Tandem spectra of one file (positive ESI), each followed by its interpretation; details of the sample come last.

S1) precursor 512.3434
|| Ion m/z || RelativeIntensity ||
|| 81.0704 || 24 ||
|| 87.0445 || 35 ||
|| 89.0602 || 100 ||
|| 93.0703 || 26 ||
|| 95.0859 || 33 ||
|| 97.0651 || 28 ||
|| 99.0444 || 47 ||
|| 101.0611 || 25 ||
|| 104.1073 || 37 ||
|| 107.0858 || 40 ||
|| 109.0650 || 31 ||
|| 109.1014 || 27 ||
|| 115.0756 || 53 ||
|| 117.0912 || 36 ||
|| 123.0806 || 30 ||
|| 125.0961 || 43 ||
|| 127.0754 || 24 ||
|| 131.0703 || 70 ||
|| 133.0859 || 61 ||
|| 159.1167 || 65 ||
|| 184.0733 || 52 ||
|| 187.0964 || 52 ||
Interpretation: Small ions: 159.1167 C12H15+, 131.0703 C6H11O3+, 127.0754 C7H11O2+, 125.0961 C8H13O+, 123.0806 C8H11O+, 117.0912 C6H13O2+, 115.0756 C6H11O2+, 109.1014 C8H13+, 109.0650 C7H9O+, 107.0858 C8H11+, 104.1073 C5H14NO+, 99.0444 C5H7O2+, 97.0651 C6H9O+, 95.0859 C7H11+, 93.0703 C7H9+, 89.0602 C4H9O2+, 87.0445 C4H7O2+, 81.0704 C6H9+. Possible markers: 104.1073 (choline), 89.0602 (polyethylene glycol unit). Candidate ion formulas, none certain: C24H50NO10+ 0.21. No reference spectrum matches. Retention time: 4.2 min.

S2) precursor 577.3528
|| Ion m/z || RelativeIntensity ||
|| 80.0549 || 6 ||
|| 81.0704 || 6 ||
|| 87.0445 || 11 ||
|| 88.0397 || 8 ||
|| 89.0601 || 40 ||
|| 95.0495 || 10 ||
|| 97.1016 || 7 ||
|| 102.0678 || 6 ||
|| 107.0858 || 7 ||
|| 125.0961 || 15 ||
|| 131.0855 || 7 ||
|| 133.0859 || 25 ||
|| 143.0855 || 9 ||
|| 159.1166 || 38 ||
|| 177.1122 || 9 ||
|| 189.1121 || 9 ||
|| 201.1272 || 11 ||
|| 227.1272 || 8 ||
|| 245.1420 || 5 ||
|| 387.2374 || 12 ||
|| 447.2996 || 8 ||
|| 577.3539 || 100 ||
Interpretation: Tentative composition C40H46N2Na+. Another ion of the same compound would help confirm this. Retention time: 4.2 min.

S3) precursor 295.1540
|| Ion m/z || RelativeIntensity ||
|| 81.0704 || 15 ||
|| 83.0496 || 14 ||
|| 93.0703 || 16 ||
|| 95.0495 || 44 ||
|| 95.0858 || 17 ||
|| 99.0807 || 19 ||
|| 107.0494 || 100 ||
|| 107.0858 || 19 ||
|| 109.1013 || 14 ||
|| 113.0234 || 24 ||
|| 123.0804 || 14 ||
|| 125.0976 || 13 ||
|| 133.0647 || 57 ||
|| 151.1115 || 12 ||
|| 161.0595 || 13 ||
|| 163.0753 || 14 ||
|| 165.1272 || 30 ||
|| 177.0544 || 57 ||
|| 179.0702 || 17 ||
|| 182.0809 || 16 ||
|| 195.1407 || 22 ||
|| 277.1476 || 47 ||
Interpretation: Candidate ion formulas, none certain: C16H23O5+ 0.58. The first would be C16H22O5 as [M+H]+. If C16H23O5+: fragments: 179.0702 C10H11O3+, 177.0544 C10H9O3+, 165.1272 C11H17O+, 163.0753 C10H11O2+, 161.0595 C10H9O2+, 151.1115 C10H15O+, 133.0647 C9H9O+, 123.0804 C8H11O+, 113.0234 C5H5O3+, 109.1013 C8H13+, 107.0858 C8H11+, 107.0494 C7H7O+, 99.0807 C6H11O+, 95.0858 C7H11+, 95.0495 C6H7O+, 93.0703 C7H9+, 83.0496 C5H7O+, 81.0704 C6H9+. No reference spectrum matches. Retention time: 4.2 min.

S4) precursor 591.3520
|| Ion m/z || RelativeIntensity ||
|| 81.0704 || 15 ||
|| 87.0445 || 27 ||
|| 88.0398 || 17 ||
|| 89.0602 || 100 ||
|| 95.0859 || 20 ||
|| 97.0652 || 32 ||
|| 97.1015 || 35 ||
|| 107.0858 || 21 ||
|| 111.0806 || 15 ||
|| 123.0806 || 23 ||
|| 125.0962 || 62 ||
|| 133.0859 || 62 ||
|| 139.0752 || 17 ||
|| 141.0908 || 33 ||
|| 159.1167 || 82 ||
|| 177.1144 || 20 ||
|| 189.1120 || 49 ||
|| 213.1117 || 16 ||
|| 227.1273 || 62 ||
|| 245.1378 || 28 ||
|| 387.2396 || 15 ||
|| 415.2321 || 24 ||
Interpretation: Tentative composition C33H51O9+. Estimated probability 0.60. Retention time: 4.2 min.
Peak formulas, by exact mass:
- 81.0704: C6H9+
- 87.0445: C4H7O2+
- 95.0859: C7H11+
- 97.0652: C6H9O+
- 97.1015: C7H13+
- 107.0858: C8H11+
- 111.0806: C7H11O+
- 123.0806: C8H11O+
- 125.0962: C8H13O+
- 139.0752: C8H11O2+
- 141.0908: C8H13O2+
- 159.1167: C12H15+
- 189.1120: C9H17O4+
- 213.1117: C11H17O4+
- 227.1273: C12H19O4+
- 245.1378: C12H21O5+
- 387.2396: C20H35O7+
- 415.2321: C21H35O8+

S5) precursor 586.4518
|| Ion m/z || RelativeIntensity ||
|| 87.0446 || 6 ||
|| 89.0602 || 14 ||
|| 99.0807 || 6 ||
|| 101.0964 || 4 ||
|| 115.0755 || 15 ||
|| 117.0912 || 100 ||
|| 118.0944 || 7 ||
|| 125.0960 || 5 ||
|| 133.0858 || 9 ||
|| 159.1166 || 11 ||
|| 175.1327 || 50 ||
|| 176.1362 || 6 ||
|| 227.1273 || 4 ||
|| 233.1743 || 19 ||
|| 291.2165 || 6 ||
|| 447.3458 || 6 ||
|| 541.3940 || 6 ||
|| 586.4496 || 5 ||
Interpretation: Tentative composition C29H64NO10+. This spectrum alone may not be enough to confirm it. Estimated probability 0.64. Retention time: 4.2 min.
Peak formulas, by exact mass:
- 87.0446: C4H7O2+
- 89.0602: C4H9O2+
- 99.0807: C6H11O+
- 101.0964: C6H13O+
- 115.0755: C6H11O2+
- 117.0912: C6H13O2+
- 125.0960: C8H13O+
- 159.1166: C12H15+
- 175.1327: C9H19O3+
- 227.1273: C12H19O4+
- 233.1743: C12H25O4+
- 291.2165: C15H31O5+
- 541.3940: C27H57O10+ (C2H7N lost)
- 586.4496: C29H64NO10+ precursor

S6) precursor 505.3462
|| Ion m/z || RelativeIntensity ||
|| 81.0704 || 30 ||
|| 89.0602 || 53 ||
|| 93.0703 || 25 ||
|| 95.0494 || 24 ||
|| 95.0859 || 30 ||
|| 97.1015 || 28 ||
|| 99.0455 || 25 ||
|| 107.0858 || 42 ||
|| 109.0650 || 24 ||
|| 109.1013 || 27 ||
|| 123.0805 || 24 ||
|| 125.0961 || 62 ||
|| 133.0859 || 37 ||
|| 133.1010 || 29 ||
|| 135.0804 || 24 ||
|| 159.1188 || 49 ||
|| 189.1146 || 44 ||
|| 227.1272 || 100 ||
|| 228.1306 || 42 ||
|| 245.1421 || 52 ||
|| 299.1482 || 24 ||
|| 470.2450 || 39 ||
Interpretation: Small ions: 135.0804 C9H11O+, 125.0961 C8H13O+, 123.0805 C8H11O+, 109.1013 C8H13+, 109.0650 C7H9O+, 107.0858 C8H11+, 97.1015 C7H13+, 95.0859 C7H11+, 95.0494 C6H7O+, 93.0703 C7H9+, 89.0602 C4H9O2+, 81.0704 C6H9+. Possible markers: 89.0602 (polyethylene glycol unit). Formula: undetermined. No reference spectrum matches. Retention time: 4.2 min.

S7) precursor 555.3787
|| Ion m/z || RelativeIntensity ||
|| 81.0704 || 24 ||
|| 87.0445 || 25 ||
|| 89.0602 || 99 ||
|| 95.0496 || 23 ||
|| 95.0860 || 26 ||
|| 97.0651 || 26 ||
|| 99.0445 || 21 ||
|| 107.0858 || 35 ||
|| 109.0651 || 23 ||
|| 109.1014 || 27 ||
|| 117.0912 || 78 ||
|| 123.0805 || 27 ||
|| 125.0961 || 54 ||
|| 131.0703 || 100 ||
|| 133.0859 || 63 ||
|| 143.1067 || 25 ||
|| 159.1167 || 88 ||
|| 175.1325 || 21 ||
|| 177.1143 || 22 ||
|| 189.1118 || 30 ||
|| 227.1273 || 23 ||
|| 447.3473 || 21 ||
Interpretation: Small ions: 159.1167 C12H15+, 143.1067 C8H15O2+, 131.0703 C6H11O3+, 125.0961 C8H13O+, 123.0805 C8H11O+, 117.0912 C6H13O2+, 109.1014 C8H13+, 109.0651 C7H9O+, 107.0858 C8H11+, 99.0445 C5H7O2+, 97.0651 C6H9O+, 95.0860 C7H11+, 95.0496 C6H7O+, 89.0602 C4H9O2+, 87.0445 C4H7O2+, 81.0704 C6H9+. Possible markers: 89.0602 (polyethylene glycol unit). Formula: undetermined. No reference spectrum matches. Retention time: 4.3 min.

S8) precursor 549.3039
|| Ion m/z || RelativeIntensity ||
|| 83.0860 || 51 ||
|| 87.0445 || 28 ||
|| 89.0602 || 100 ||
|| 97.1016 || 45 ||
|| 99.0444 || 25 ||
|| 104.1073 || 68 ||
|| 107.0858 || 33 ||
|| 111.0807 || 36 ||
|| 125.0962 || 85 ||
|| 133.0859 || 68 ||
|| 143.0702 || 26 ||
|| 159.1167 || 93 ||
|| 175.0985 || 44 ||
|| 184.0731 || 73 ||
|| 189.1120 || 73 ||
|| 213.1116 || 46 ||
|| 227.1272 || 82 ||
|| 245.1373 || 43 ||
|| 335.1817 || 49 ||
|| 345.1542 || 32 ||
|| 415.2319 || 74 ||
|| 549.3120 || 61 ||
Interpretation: Small ions: 159.1167 C12H15+, 143.0702 C7H11O3+, 125.0962 C8H13O+, 111.0807 C7H11O+, 107.0858 C8H11+, 104.1073 C5H14NO+, 99.0444 C5H7O2+, 97.1016 C7H13+, 89.0602 C4H9O2+, 87.0445 C4H7O2+, 83.0860 C6H11+. Possible markers: 104.1073 (choline), 89.0602 (polyethylene glycol unit). Formula: undetermined. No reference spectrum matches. Retention time: 4.3 min.

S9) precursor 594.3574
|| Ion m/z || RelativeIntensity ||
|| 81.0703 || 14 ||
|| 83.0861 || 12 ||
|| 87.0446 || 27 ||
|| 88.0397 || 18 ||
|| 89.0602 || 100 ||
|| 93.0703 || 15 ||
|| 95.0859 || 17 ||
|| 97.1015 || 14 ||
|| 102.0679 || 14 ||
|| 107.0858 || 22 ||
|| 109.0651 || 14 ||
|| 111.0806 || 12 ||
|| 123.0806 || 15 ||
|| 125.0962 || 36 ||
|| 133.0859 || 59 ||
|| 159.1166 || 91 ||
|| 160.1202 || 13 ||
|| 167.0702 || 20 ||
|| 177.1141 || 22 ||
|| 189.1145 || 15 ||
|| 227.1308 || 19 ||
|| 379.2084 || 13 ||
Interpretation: Small ions: 159.1166 C12H15+, 125.0962 C8H13O+, 123.0806 C8H11O+, 111.0806 C7H11O+, 109.0651 C7H9O+, 107.0858 C8H11+, 97.1015 C7H13+, 95.0859 C7H11+, 93.0703 C7H9+, 89.0602 C4H9O2+, 88.0397 C3H6NO2+, 87.0446 C4H7O2+, 83.0861 C6H11+, 81.0703 C6H9+. Possible markers: 89.0602 (polyethylene glycol unit). Formula: undetermined. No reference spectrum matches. Retention time: 4.3 min.

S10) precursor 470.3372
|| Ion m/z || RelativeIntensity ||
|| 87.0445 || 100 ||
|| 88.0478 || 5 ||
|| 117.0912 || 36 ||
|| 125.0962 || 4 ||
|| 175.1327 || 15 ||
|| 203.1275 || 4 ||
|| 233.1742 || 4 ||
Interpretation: Small ions: 117.0912 C6H13O2+, 87.0445 C4H7O2+. Candidate ion formulas, none certain: C28H44N3O3+ 0.27. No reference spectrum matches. Retention time: 4.3 min.

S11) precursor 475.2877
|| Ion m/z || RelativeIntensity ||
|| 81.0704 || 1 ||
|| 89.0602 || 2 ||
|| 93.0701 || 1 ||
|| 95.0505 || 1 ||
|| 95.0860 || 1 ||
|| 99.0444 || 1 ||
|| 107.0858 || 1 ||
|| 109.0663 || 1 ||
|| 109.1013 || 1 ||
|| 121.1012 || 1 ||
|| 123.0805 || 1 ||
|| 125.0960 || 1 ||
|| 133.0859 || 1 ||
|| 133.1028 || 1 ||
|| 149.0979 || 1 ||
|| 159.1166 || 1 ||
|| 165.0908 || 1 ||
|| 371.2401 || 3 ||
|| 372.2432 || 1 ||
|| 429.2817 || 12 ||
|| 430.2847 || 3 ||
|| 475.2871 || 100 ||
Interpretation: Tentative composition C22H44NaO9+. Another ion of the same compound would help confirm this. Estimated probability 0.72. Retention time: 4.3 min.
Peak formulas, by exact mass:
- 81.0704: C6H9+
- 89.0602: C4H9O2+
- 93.0701: C7H9+
- 95.0860: C7H11+
- 99.0444: C5H7O2+
- 107.0858: C8H11+
- 109.1013: C8H13+
- 121.1012: C9H13+
- 123.0805: C8H11O+
- 125.0960: C8H13O+
- 159.1166: C12H15+
- 165.0908: C10H13O2+
- 371.2401: C18H36NaO6+
- 429.2817: C21H42NaO7+ (CH2O2 lost)
- 475.2871: C22H44NaO9+ precursor

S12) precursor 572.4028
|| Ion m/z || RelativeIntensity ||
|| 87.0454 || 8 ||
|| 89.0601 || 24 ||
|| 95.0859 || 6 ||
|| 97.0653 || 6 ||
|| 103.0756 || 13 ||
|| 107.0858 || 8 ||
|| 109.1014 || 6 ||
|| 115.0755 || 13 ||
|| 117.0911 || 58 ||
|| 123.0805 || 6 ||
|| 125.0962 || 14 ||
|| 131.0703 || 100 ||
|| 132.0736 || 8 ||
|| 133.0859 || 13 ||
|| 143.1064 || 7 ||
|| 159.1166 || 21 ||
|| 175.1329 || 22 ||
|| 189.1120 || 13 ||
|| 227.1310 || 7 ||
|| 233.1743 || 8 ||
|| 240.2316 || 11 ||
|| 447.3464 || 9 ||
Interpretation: Ion C27H58NO11+, likely [M+NH4]+ of C27H54O11; structure open. This scan alone may not settle the call. Estimated probability 0.90. Retention time: 4.3 min.
Peak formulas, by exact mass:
- 89.0601: C4H9O2+
- 95.0859: C7H11+
- 97.0653: C6H9O+
- 103.0756: C5H11O2+
- 107.0858: C8H11+
- 109.1014: C8H13+
- 115.0755: C6H11O2+
- 117.0911: C6H13O2+
- 123.0805: C8H11O+
- 125.0962: C8H13O+
- 131.0703: C6H11O3+
- 143.1064: C8H15O2+
- 159.1166: C12H15+
- 175.1329: C9H19O3+
- 189.1120: C9H17O4+
- 233.1743: C12H25O4+
- 240.2316: C15H30NO+
Possible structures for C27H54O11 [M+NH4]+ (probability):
- CC(O)COC(C)COC(C)COC(C)COC(C)COC(C)COC(C)COC(C)COC(C)C(=O)O (in silico) (8%)
- CC(O)COC(C)COC(C)COC(C)COC(C)COC(C)COC(C)COC(C)COCCC(=O)O (5%)
- CC(O)COC(C)COC(C)COC(C)C(=O)OC(C)COC(C)COC(C)COC(C)COC(C)CO (5%)
- other (82%)

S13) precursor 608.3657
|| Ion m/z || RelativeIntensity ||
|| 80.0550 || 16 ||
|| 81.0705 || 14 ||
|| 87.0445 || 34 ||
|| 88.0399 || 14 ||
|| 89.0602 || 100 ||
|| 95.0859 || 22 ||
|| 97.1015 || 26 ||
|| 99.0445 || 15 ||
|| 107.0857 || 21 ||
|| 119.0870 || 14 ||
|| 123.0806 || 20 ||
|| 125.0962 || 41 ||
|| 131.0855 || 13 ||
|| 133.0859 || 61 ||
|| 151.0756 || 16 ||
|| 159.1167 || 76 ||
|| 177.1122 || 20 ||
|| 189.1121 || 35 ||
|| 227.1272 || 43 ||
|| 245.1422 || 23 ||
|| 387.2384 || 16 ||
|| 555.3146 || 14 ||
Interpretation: Tentative composition C29H54NO12+. This scan alone may not settle the call. Estimated probability 0.83. Retention time: 4.3 min.
Peak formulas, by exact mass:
- 81.0705: C6H9+
- 87.0445: C4H7O2+
- 89.0602: C4H9O2+
- 95.0859: C7H11+
- 97.1015: C7H13+
- 99.0445: C5H7O2+
- 107.0857: C8H11+
- 123.0806: C8H11O+
- 125.0962: C8H13O+
- 131.0855: C10H11+
- 151.0756: C9H11O2+
- 159.1167: C12H15+
- 189.1121: C9H17O4+
- 227.1272: C12H19O4+
- 245.1422: C15H19NO2+•
- 387.2384: C20H35O7+
- 555.3146: C29H47O10+ (2 H2O + NH3 lost)

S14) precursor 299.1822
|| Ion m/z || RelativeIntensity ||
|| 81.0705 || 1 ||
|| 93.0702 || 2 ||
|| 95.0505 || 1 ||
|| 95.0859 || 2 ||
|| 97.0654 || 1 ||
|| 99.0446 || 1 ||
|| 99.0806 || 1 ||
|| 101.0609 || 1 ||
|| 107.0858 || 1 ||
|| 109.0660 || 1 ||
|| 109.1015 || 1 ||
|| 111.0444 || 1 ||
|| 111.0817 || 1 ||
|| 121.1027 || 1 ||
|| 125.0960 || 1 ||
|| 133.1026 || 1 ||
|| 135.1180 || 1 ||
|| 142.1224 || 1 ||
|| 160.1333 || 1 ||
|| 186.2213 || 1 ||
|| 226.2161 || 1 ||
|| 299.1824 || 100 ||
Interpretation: Composition C14H28NaO5+; not identified further. Another ion of the same compound would help confirm this. Retention time: 4.3 min.

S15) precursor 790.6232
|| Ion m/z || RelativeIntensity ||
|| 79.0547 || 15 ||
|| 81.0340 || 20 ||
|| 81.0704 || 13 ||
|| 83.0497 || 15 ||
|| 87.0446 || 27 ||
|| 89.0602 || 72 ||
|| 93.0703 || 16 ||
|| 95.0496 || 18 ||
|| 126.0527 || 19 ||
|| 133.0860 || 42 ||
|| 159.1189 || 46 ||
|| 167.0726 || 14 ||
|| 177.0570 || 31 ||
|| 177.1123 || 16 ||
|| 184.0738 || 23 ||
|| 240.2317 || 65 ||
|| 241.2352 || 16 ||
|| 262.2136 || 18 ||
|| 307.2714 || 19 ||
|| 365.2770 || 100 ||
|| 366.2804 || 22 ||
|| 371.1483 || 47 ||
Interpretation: Small ions: 95.0496 C6H7O+, 93.0703 C7H9+, 89.0602 C4H9O2+, 87.0446 C4H7O2+, 83.0497 C5H7O+, 81.0704 C6H9+, 81.0340 C5H5O+, 79.0547 C6H7+. Possible markers: 89.0602 (polyethylene glycol unit). Formula: undetermined. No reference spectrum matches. Retention time: 4.3 min.

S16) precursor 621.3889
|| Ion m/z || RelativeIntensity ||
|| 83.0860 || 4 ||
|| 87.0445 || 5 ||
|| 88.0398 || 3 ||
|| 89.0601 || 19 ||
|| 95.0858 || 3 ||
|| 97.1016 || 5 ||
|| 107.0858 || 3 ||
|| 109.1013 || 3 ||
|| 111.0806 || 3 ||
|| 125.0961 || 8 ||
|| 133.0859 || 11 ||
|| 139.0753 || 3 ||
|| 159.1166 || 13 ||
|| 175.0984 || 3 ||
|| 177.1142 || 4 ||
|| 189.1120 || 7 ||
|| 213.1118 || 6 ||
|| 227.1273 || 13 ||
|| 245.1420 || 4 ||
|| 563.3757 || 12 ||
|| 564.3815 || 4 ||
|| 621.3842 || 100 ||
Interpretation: Small ions: 159.1166 C12H15+, 125.0961 C8H13O+, 111.0806 C7H11O+, 109.1013 C8H13+, 107.0858 C8H11+, 97.1016 C7H13+, 95.0858 C7H11+, 89.0601 C4H9O2+, 88.0398 C3H6NO2+, 87.0445 C4H7O2+, 83.0860 C6H11+. Possible markers: 89.0601 (polyethylene glycol unit). Formula: undetermined. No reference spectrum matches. Retention time: 4.3 min.

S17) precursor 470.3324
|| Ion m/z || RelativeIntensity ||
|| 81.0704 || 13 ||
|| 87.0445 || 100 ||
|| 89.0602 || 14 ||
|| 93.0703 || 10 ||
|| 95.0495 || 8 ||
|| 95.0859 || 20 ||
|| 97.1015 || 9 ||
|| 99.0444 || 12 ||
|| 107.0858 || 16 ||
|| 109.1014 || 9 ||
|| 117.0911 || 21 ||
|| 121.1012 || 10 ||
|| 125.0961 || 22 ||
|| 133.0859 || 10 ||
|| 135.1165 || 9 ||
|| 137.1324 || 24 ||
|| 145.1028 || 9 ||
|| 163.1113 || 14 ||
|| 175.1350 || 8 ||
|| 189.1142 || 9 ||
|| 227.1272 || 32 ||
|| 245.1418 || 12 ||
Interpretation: Ion C22H48NO9+, likely [M+NH4]+ of C22H44O9; structure open. This scan alone may not settle the call. Estimated probability 0.88. Retention time: 4.4 min.
Peak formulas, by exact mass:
- 81.0704: C6H9+
- 87.0445: C4H7O2+
- 89.0602: C4H9O2+
- 93.0703: C7H9+
- 95.0495: C6H7O+
- 95.0859: C7H11+
- 97.1015: C7H13+
- 99.0444: C5H7O2+
- 107.0858: C8H11+
- 109.1014: C8H13+
- 117.0911: C6H13O2+
- 121.1012: C9H13+
- 125.0961: C8H13O+
- 135.1165: C10H15+
- 137.1324: C10H17+
- 163.1113: C11H15O+
- 227.1272: C12H19O4+
- 245.1418: C15H19NO2+•

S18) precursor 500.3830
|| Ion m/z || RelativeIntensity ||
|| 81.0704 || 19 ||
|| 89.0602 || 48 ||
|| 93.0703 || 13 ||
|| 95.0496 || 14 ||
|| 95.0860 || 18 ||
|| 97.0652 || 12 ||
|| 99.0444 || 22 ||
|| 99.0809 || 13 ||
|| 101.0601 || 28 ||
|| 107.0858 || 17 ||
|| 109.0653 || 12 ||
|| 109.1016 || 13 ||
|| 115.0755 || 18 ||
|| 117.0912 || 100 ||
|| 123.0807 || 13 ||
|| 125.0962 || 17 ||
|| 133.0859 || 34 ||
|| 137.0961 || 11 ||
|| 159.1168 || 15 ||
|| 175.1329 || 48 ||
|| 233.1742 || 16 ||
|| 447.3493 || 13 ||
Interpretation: Small ions: 159.1168 C12H15+, 137.0961 C9H13O+, 125.0962 C8H13O+, 123.0807 C8H11O+, 117.0912 C6H13O2+, 115.0755 C6H11O2+, 109.1016 C8H13+, 109.0653 C7H9O+, 107.0858 C8H11+, 101.0601 C5H9O2+, 99.0809 C6H11O+, 99.0444 C5H7O2+, 97.0652 C6H9O+, 95.0860 C7H11+, 95.0496 C6H7O+, 93.0703 C7H9+, 89.0602 C4H9O2+, 81.0704 C6H9+. Possible markers: 89.0602 (polyethylene glycol unit). Formula: undetermined. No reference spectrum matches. Retention time: 4.4 min.

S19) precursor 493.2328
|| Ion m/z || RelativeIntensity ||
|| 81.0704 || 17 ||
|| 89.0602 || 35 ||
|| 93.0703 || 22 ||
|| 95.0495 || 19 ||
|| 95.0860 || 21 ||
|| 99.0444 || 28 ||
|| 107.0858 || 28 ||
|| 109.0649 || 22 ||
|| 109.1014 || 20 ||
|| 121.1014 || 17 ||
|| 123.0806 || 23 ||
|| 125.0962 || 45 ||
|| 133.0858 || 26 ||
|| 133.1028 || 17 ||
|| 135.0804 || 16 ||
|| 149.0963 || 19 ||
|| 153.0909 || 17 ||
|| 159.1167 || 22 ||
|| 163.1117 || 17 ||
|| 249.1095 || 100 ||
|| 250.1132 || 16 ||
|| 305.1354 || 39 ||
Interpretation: Small ions: 163.1117 C11H15O+, 159.1167 C12H15+, 149.0963 C10H13O+, 135.0804 C9H11O+, 125.0962 C8H13O+, 123.0806 C8H11O+, 121.1014 C9H13+, 109.1014 C8H13+, 109.0649 C7H9O+, 107.0858 C8H11+, 99.0444 C5H7O2+, 95.0860 C7H11+, 95.0495 C6H7O+, 93.0703 C7H9+, 89.0602 C4H9O2+, 81.0704 C6H9+. Possible markers: 89.0602 (polyethylene glycol unit). Formula: undetermined. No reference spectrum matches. Retention time: 4.4 min.

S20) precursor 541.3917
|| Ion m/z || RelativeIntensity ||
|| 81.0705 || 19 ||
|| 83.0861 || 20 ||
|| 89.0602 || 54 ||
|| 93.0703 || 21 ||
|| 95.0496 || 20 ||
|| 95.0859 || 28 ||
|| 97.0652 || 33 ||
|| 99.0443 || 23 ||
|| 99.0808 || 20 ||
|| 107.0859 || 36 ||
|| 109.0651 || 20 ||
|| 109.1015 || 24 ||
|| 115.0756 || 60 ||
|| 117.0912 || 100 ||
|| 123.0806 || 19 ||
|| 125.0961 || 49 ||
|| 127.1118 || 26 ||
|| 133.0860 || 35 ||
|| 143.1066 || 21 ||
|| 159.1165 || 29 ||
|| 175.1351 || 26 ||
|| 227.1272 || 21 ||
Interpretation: Tentatively PPG (9), CC(O)COC(C)COC(C)COC(C)COC(C)COC(C)COC(C)COC(C)COC(C)CO or a related isomer (C27H56O10, [M+H]+). Estimated probability 0.64. Retention time: 4.4 min.
Peak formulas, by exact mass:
- 81.0705: C6H9+
- 83.0861: C6H11+
- 89.0602: C4H9O2+
- 93.0703: C7H9+
- 95.0496: C6H7O+
- 95.0859: C7H11+
- 97.0652: C6H9O+
- 99.0443: C5H7O2+
- 99.0808: C6H11O+
- 107.0859: C8H11+
- 109.0651: C7H9O+
- 109.1015: C8H13+
- 115.0756: C6H11O2+
- 117.0912: C6H13O2+
- 123.0806: C8H11O+
- 125.0961: C8H13O+
- 127.1118: C8H15O+
- 143.1066: C8H15O2+
- 159.1165: C12H15+
- 227.1272: C12H19O4+
Possible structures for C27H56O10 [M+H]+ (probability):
- PPG (9), CC(O)COC(C)COC(C)COC(C)COC(C)COC(C)COC(C)COC(C)COC(C)CO (32%)
- other (68%)

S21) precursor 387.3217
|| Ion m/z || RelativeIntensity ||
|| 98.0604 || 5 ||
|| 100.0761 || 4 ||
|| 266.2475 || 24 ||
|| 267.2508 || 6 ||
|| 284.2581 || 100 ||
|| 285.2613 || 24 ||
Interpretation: Ion C21H43N2O4+, likely [M+H]+ of C21H42N2O4; structure open. Estimated probability 0.80. Retention time: 4.4 min.
Peak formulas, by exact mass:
- 98.0604: C5H8NO+
- 100.0761: C5H10NO+
- 266.2475: C17H32NO+
- 284.2581: C17H34NO2+
Possible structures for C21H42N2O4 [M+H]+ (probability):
- CCCCCCCCCCCC(O)CC(=O)NCCC[N+](C)(C)CC(=O)[O-] (in silico) (7%)
- C[N+](C)(CCCNC(=O)CCCCCCCCCCCCCO)CC(=O)[O-] (in silico) (3%)
- other (90%)

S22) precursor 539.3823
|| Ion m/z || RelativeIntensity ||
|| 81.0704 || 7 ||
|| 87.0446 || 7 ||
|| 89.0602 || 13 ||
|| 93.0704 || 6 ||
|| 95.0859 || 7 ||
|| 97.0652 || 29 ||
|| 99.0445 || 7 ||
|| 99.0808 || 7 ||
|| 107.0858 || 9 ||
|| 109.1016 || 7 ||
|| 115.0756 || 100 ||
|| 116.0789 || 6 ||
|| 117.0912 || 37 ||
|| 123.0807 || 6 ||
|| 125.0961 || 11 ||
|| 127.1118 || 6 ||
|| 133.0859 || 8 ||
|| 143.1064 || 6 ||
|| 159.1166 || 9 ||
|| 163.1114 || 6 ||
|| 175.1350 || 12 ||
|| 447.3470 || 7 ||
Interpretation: Small ions: 159.1166 C12H15+, 127.1118 C8H15O+, 125.0961 C8H13O+, 123.0807 C8H11O+, 117.0912 C6H13O2+, 115.0756 C6H11O2+, 109.1016 C8H13+, 107.0858 C8H11+, 99.0808 C6H11O+, 99.0445 C5H7O2+, 97.0652 C6H9O+, 95.0859 C7H11+, 93.0704 C7H9+, 89.0602 C4H9O2+, 87.0446 C4H7O2+, 81.0704 C6H9+. Candidate ion formulas, none certain: C33H51N2O4+ 0.10. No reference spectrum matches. Retention time: 4.4 min.

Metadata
Source given for the study: drinking fountain
Acquired on: Q Exactive
Preparation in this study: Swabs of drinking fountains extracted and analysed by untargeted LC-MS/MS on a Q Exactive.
Material: drinking fountain swab
Setting: public drinking fountain
Data set: Wide MS Course Human Habitat Group 5
Tags: Metabolomics, Meta-metabolimcs
